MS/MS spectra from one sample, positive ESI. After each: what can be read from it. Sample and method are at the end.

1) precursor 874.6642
strong: [184.0735]
medium: [534.5250 [C35H68NO2+] / 535.5230 [C39H67+] / 749.5159 / 808.5784 / 814.5857 / 815.5923 [C49H84O7P+ (C3H9N lost)] / 816.5940 / 817.6099 [C49H86O7P+ (C3H7N lost)] / 872.6661 / 874.6700]
weak: [146.9811 / 264.2709 / 265.2776 / 818.6067 [C48H85NO7P+ (C4H8 lost)] / 870.6348]
Interpretation: Tentative composition C52H93NO7P+. Estimated probability 0.68. Retention time: 782 s.

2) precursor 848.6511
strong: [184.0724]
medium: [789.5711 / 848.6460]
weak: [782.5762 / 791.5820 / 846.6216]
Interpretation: A weak lead: PC O-42:6, C50H90NO7P, [M+H]+. A better scan would help confirm this. Estimated probability 0.69. Retention time: 775 s.

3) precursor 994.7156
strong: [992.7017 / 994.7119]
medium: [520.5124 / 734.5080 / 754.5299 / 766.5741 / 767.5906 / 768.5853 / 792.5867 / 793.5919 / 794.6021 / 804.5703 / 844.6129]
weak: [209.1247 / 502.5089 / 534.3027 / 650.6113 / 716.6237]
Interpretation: Ion formula C54H101NNaO13+; adduct and structure open. Another ion of the same compound would help confirm this. Retention time: 736 s.

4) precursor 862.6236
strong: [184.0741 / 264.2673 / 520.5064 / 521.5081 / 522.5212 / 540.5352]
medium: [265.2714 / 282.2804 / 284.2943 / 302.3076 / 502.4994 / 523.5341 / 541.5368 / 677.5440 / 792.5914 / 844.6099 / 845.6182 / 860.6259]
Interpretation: No formula scored well. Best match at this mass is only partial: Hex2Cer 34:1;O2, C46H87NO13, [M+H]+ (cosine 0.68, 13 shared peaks). Retention time: 756 s.

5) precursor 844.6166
strong: [184.0719]
medium: [86.1007 / 146.9817 / 237.1065 / 305.1718 / 307.1498 / 307.1811 / 309.1330 / 309.1656 / 560.4980 / 783.5388 / 785.5394 / 787.5445 / 789.5784 [C47H82O7P+ (C3H5N lost)] / 842.6088 / 844.6212 [C50H87NO7P+ (precursor)]]
weak: [784.5421 / 786.5402]
Interpretation: Tentative composition C50H87NO7P+. A better scan would help confirm this. Estimated probability 0.72. Retention time: 763 s.

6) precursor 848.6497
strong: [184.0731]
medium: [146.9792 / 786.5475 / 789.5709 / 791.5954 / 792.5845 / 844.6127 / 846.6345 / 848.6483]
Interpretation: Ion C50H91NO7P+, likely [M+H]+ of C50H90NO7P; structure open. A better scan would help confirm this. Estimated probability 0.93. Retention time: 735 s.

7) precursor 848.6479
strong: [184.0720]
medium: [185.0724 / 786.5507 / 846.6227 / 848.6481 [C50H91NO7P+ (precursor)]]
weak: [146.9800 / 787.5593 / 789.5762 [C47H82O7P+ (C3H9N lost)] / 845.6237]
Interpretation: A weak lead: PC O-42:6, C50H90NO7P, [M+H]+. A better scan would help confirm this. Estimated probability 0.69. Retention time: 743 s.

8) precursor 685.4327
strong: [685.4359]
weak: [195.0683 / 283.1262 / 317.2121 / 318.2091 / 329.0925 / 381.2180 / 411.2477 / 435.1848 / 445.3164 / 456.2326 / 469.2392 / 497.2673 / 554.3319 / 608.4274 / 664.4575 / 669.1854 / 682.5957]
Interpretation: Tentative composition C42H63NaO4P+. A better scan would help confirm this. Retention time: 781 s.

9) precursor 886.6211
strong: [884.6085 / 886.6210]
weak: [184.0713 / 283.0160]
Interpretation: Ion formula C46H89NNaO13+; adduct and structure open. Another ion of the same compound would help confirm this. Retention time: 753 s.

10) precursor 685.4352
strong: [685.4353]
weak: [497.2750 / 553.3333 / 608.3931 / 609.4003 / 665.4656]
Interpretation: Tentative composition C42H63NaO4P+. Another ion of the same compound would help confirm this. Retention time: 786 s.

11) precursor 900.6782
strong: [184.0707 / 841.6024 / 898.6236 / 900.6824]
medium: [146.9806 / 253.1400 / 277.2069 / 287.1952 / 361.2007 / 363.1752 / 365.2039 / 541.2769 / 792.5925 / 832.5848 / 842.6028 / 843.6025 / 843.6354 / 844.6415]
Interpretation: Tentative composition C52H96NNaO7P+. Another ion of the same compound would help confirm this. Retention time: 769 s.

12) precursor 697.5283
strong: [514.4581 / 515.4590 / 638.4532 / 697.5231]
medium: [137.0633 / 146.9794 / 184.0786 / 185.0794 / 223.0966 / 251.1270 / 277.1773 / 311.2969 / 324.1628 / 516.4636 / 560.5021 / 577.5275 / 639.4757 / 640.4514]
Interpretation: Tentative composition C39H74N2O6P+. A better scan would help confirm this. Retention time: 767 s.

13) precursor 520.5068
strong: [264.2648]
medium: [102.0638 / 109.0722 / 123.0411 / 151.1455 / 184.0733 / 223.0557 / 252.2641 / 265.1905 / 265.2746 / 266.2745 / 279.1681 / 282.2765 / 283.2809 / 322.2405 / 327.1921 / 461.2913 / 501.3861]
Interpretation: Ion formula C34H66NO2+; adduct and structure open. Much of the strong signal is not assigned to this ion. Retention time: 761 s.

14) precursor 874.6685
strong: [184.0731]
medium: [146.9812 / 185.0731 / 264.2660 / 265.2681 / 516.5159 / 534.5234 [C35H68NO2+] / 535.5247 / 808.5969 [C50H83NO5P+ (C2H10O2 lost)] / 815.5975 / 816.5983 / 817.6072 [C49H86O7P+ (C3H7N lost)] / 818.6056 [C48H85NO7P+ (C4H8 lost)] / 858.6357 [C51H89NO7P+ (CH4 lost)] / 872.6313 / 874.6692 [C52H93NO7P+ (precursor)]]
weak: [669.6393 / 816.5656]
Interpretation: A weak lead: PC O-44:7, C52H92NO7P, [M+H]+. A better scan would help confirm this. Estimated probability 0.65. Retention time: 751 s.

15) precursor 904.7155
strong: [184.0730]
medium: [95.0842 / 253.1103 / 768.5869 [C44H83NO7P+ (C10H16 lost)] / 771.6249 / 841.6185 / 842.5889 / 844.6249 / 845.6503 / 900.6044 / 900.6868 / 901.6038 / 901.7092 / 902.6465 / 902.7021 / 904.7253]
weak: [185.1113 / 367.1978]
Interpretation: Likely the lipid PC O-46:6 (C54H98NO7P, [M+H]+). Estimated probability 0.74. Retention time: 771 s.

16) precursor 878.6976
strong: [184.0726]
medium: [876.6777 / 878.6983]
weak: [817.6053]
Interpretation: Ion C52H97NO7P+, likely [M+H]+ of C52H96NO7P; structure open. Estimated probability 0.84. Retention time: 789 s.

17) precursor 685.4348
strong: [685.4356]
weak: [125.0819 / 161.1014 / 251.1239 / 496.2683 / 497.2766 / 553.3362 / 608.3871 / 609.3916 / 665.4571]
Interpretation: Ion formula C42H63NaO4P+; adduct and structure open. Another ion of the same compound would help confirm this. Retention time: 783 s.

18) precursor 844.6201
strong: [184.0739]
medium: [146.9855 / 305.1700 / 307.1526 / 309.1339 / 560.5086 / 639.5674 [C43H75O3+] / 783.5298 / 784.5436 / 785.5531 / 786.5654 / 787.5548 / 789.5828 [C50H80NO4P+•] / 842.6119 / 844.6201 [C50H87NO7P+ (precursor)]]
weak: [774.5466 / 781.4898 / 781.5318]
Interpretation: Tentative composition C50H87NO7P+. Likely class: Glycerophospholipids. Estimated probability 0.74. Retention time: 767 s.

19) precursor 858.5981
strong: [184.0728 / 264.2683 [C18H34N+] / 520.5074 [C34H66NO2+]]
medium: [146.9823 / 185.0764 / 502.5082 / 521.5158 / 673.5223 / 675.5236 / 676.5300 [C44H70NO4+ (C6H15O4P lost)] / 792.5971 / 793.5938 / 799.5259 [C47H76O8P+ (C3H9N lost)] / 801.5325 / 844.6146 / 855.7086 / 856.5961 / 858.6074 [C50H85NO8P+ (precursor)]]
Interpretation: Ion C50H85NO8P+, likely [M+H]+ of C50H84NO8P; structure open. A better scan would help confirm this. Estimated probability 0.78. Retention time: 741 s.

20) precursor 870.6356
strong: [184.0728]
medium: [146.9826 / 208.1335 [C12H18NO2+] / 209.0788 / 209.1342 / 395.1684 / 683.5731 / 687.5742 / 693.4451 / 806.5659 / 809.5410 / 811.5456 / 811.5706 / 812.5520 / 813.5732 / 815.6037 / 868.6238 / 870.6415 [C52H89NO7P+ (precursor)]]
Interpretation: Tentative composition C52H89NO7P+. Estimated probability 0.64. Retention time: 786 s.

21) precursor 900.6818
strong: [184.0733 / 841.6115]
medium: [86.0995 / 104.1050 / 146.9846 [C4H4O4P+] / 185.0844 / 237.1458 [C12H22NaO3+] / 685.4219 / 766.5856 [C46H82NNaO4P+ (C6H14O3 lost)] / 795.6077 / 839.5884 / 842.6115 [C49H88NaO7P+•] / 843.5939 / 843.6327 / 844.5992 / 896.6511 / 897.6578 / 898.6129]
Interpretation: Tentative composition C52H96NNaO7P+. Another ion of the same compound would help confirm this. Estimated probability 0.81. Retention time: 786 s.

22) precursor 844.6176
strong: [184.0726 / 844.6161 [C48H88NNaO7P+ (precursor)]]
medium: [146.9805 [C2H5NaO4P+] / 783.5265 / 785.5355 / 786.5460 / 789.5670 / 842.6011]
weak: [123.0402 / 185.0796 [C9H13O4+] / 377.2034 / 637.5586 / 788.5762 / 841.5980]
Interpretation: Tentative composition C48H88NNaO7P+. Estimated probability 0.52. Retention time: 733 s.

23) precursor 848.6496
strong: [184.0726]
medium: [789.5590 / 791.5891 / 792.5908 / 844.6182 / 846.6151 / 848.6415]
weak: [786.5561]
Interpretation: Ion C50H91NO7P+, likely [M+H]+ of C50H90NO7P; structure open. Likely class: Glycerophospholipids. Estimated probability 0.79. Retention time: 756 s.

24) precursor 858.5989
strong: [184.0722 / 264.2673 [C18H34N+] / 520.5040]
medium: [146.9822 / 252.2681 [C17H34N+] / 502.4916 / 675.5286 [C38H76O7P+ (C12H9NO lost)] / 676.5352 / 733.5129 [C43H74O7P+ (C7H11NO lost)] / 799.5272 [C47H76O8P+ (C3H9N lost)] / 844.6097 / 858.5864]
weak: [185.0765 / 265.2702 / 282.2778 [C18H36NO+] / 521.5082 / 797.5118]
Interpretation: Ion C50H85NO8P+, likely [M+H]+ of C50H84NO8P; structure open. A better scan would help confirm this. Estimated probability 0.78. Retention time: 745 s.

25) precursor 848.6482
strong: [184.0723]
medium: [185.0772 / 789.5748 [C47H82O7P+ (C3H9N lost)] / 791.5973 / 844.6216 / 845.6144 / 846.6315 / 848.6448 [C50H91NO7P+ (precursor)]]
weak: [146.9791 / 785.5424 / 786.5529 / 787.5568]
Interpretation: A weak lead: PC O-42:6, C50H90NO7P, [M+H]+. A better scan would help confirm this. Estimated probability 0.69. Retention time: 745 s.

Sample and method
Species: Homo sapiens
Instrument: maXis
Study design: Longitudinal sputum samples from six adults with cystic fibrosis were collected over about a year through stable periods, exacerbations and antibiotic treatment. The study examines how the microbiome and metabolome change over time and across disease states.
Sample metadata: method: Bruker maXis Impact II, C18 reversed-phase LC-MS/MS; clinical group: cystic fibrosis; extract: ethyl acetate and methanol; material: sputum
Dataset: Longitudinal CF Sputum Samples
